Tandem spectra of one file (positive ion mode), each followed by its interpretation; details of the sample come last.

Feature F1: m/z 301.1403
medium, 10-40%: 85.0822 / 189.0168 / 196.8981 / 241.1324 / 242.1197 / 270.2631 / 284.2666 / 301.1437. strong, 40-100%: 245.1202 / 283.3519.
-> Ion formula probably C16H22NaO4+. A better scan would help confirm this. Some main peaks are unassigned, so the spectrum may be mixed. Retention 25.5 min.

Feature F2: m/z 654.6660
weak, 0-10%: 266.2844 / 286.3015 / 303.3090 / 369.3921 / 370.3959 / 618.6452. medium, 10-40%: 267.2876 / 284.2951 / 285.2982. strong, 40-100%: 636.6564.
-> Composition C42H86NO3+; not identified further. The selected precursor is its M+2 isotope peak. Retention 25.6 min.

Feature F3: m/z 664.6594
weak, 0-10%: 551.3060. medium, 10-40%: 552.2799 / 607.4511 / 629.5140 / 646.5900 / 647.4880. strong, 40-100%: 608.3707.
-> Ion formula probably C43H86NO3+. A better scan would help confirm this. Some main peaks are unassigned, so the spectrum may be mixed. Retention 25.7 min.

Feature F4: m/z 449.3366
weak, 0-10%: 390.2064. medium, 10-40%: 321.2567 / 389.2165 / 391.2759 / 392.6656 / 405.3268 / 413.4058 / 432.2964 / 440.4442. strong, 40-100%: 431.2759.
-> Ion formula probably C26H45N2O4+. Some main peaks are unassigned, so the spectrum may be mixed. Retention 25.7 min.

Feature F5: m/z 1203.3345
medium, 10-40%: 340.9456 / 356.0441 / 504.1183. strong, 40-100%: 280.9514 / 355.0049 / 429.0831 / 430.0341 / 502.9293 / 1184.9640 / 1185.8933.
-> Likely siloxane background ion. A better scan would help confirm this. Retention 25.8 min.

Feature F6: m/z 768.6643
medium, 10-40%: 95.0853 [C7H11+] / 109.1012 [C8H13+] / 121.1012 [C9H13+] / 123.1167 [C9H15+] / 135.1170 [C10H15+] / 149.1326 [C11H17+] / 184.0736 / 191.1068 [C12H15O2+] / 205.1223 [C13H17O2+]. strong, 40-100%: 151.0755 [C9H11O2+].
-> Ion C53H86NO2+, likely [M+NH4]+ of C53H82O2; structure open. Class: Prenol lipids. Retention 25.9 min.
Structure candidates for C53H82O2 [M+NH4]+, most likely first: plastochromanol 8, CC(C)=CCCC(C)=CCCC(C)=CCCC(C)=CCCC(C)=CCCC(C)=CCCC(C)=CCCC(C)=CCCC1(C)CCc2cc(O)c(C)c(C)c2O1 (25%); plastoquinol-9, CC(C)=CCCC(C)=CCCC(C)=CCCC(C)=CCCC(C)=CCCC(C)=CCCC(C)=CCCC(C)=CCCC(C)=CCc1cc(O)c(C)c(C)c1O (22%); not listed (53%)

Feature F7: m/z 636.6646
medium, 10-40%: 286.3108 [C18H40NO+] / 368.3894 [C24H50NO+]. strong, 40-100%: 268.3003 [C18H38N+] / 618.6558 [C42H84NO+ (H2O lost)].
-> [M+H]+ of C42H85NO2; a weak lead is N-[(2S,3R)-3-hydroxyoctadecan-2-yl]tetracosanamide, CCCCCCCCCCCCCCCCCCCCCCCC(=O)NC(C)C(O)CCCCCCCCCCCCCCC or something close to it. Retention 25.9 min.
Structure candidates for C42H85NO2 [M+H]+, most likely first: N-[(2S,3R)-3-hydroxyoctadecan-2-yl]tetracosanamide, CCCCCCCCCCCCCCCCCCCCCCCC(=O)NC(C)C(O)CCCCCCCCCCCCCCC (53%); N-(1-hydroxyoctadecan-2-yl)tetracosanamide, CCCCCCCCCCCCCCCCCCCCCCCC(=O)NC(CO)CCCCCCCCCCCCCCCC (5%); not listed (42%)

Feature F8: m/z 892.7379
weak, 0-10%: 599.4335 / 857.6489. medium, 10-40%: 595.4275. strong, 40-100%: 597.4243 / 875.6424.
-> Composition C57H98NO6+; not identified further. A better scan would help confirm this. Some main peaks are unassigned, so the spectrum may be mixed. Retention 25.9 min.

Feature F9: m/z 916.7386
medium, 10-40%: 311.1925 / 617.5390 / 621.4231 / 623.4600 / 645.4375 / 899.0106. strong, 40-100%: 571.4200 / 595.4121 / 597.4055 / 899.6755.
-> Ion formula probably C59H98NO6+. Some main peaks are unassigned, so the spectrum may be mixed. Retention 26.0 min.

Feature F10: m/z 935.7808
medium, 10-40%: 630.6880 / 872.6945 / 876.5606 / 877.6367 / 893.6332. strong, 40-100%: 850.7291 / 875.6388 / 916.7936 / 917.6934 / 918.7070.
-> Ion formula probably C59H103N2O6+. Another ion of the same compound would help confirm this. Retention 26.4 min.

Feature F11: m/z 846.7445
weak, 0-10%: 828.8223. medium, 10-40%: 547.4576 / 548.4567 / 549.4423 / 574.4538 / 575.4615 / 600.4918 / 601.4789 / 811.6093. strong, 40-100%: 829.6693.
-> Ion formula probably C53H98NO6+. The selected precursor is its M+2 isotope peak. Retention 26.7 min.

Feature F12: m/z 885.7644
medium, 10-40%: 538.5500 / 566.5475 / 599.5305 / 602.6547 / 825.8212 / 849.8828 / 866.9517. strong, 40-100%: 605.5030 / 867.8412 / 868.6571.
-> Ion formula probably C55H101N2O6+. Another ion of the same compound would help confirm this. Retention 26.8 min.

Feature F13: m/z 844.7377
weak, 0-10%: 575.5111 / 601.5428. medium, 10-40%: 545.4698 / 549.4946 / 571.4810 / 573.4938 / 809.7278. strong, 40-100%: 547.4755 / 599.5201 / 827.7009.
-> Composition C53H98NO6+; not identified further. A better scan would help confirm this. Retention 26.8 min.

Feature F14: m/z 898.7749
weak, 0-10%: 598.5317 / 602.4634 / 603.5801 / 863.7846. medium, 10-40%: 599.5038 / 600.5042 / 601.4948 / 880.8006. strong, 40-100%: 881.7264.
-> Composition C57H102NO6+; not identified further. The selected precursor is its M+2 isotope peak. Retention 26.8 min.

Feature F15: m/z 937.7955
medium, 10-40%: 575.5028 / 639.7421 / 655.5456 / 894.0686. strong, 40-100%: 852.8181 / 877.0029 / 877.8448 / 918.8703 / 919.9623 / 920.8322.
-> Ion formula probably C59H105N2O6+. Another ion of the same compound would help confirm this. Retention 26.8 min.

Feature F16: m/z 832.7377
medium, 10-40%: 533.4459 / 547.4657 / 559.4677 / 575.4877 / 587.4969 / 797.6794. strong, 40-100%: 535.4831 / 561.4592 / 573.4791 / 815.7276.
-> Composition C52H98NO6+; not identified further. Retention 26.9 min.

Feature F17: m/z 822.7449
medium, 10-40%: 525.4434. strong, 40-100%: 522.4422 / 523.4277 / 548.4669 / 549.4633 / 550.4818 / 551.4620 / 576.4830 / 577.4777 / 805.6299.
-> Ion formula probably C51H98NO6+. The selected precursor is its M+2 isotope peak. Retention 27.1 min.

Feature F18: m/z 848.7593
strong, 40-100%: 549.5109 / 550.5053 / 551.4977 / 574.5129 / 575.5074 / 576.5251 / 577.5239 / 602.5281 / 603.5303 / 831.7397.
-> Ion formula probably C53H100NO6+. The selected precursor is its M+2 isotope peak. Retention 27.2 min.

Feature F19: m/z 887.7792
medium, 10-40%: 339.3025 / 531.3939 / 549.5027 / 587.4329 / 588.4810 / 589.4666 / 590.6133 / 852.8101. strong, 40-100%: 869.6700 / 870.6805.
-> Ion formula probably C55H103N2O6+. Another ion of the same compound would help confirm this. Retention 27.2 min.

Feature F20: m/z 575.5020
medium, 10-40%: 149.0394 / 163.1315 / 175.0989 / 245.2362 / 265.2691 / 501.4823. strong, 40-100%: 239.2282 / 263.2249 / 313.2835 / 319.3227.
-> Composition C37H67O4+; not identified further. A better scan would help confirm this. Some main peaks are unassigned, so the spectrum may be mixed. Retention 27.2 min.

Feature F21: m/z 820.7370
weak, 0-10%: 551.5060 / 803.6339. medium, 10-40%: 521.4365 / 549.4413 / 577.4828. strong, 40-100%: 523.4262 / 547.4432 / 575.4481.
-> Ion formula probably C51H98NO6+. A better scan would help confirm this. Some main peaks are unassigned, so the spectrum may be mixed. Retention 27.3 min.

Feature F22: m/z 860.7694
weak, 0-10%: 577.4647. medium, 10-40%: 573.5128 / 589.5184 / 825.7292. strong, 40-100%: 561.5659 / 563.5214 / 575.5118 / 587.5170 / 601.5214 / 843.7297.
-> Composition C54H102NO6+; not identified further. Retention 27.4 min.

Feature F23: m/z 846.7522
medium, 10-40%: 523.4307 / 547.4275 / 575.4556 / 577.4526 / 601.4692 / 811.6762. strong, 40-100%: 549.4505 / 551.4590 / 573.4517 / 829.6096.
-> Composition C53H100NO6+; not identified further. A better scan would help confirm this. Some main peaks are unassigned, so the spectrum may be mixed. Retention 27.4 min.

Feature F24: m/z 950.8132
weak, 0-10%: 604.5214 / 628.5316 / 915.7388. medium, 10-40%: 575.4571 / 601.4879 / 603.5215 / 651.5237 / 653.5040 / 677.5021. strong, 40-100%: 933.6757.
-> Ion formula probably C61H108NO6+. A better scan would help confirm this. Some main peaks are unassigned, so the spectrum may be mixed. Retention 27.5 min.

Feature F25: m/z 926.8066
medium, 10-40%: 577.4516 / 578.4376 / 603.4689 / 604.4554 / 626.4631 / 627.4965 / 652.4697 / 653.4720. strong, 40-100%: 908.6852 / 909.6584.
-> Composition C59H106NO6+; not identified further. The selected precursor is its M+2 isotope peak. Retention 27.5 min.

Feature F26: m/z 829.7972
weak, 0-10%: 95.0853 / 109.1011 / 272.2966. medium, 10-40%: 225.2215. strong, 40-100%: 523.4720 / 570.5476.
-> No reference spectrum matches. No confident formula. Fragments with one fitting formula: 109.1011 C8H13+, 95.0853 C7H11+. Retention 27.6 min.

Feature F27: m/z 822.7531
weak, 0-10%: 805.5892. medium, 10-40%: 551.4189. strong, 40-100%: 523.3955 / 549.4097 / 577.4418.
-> Composition C51H100NO6+; not identified further. A better scan would help confirm this. Some main peaks are unassigned, so the spectrum may be mixed. Retention 27.6 min.

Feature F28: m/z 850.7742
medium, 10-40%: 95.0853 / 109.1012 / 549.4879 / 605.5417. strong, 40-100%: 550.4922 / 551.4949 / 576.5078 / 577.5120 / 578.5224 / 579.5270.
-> Composition C53H102NO6+; not identified further. The selected precursor is its M+2 isotope peak. Retention 27.6 min.

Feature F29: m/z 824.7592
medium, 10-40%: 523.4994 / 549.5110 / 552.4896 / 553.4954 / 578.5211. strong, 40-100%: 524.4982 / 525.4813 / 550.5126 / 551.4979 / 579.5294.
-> Ion formula probably C51H100NO6+. The selected precursor is its M+2 isotope peak. Retention 27.6 min.

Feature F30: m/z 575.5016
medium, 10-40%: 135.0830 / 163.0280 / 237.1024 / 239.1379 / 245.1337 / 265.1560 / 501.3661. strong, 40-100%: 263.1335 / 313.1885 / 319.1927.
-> Composition C37H67O4+; not identified further. A better scan would help confirm this. Some main peaks are unassigned, so the spectrum may be mixed. Retention 27.7 min.

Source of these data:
Species: Homo sapiens
Acquired on: LTQ Velos ETD
Material: blood plasma
Method: LC-MS/MS lipidomics positive mode
Clinical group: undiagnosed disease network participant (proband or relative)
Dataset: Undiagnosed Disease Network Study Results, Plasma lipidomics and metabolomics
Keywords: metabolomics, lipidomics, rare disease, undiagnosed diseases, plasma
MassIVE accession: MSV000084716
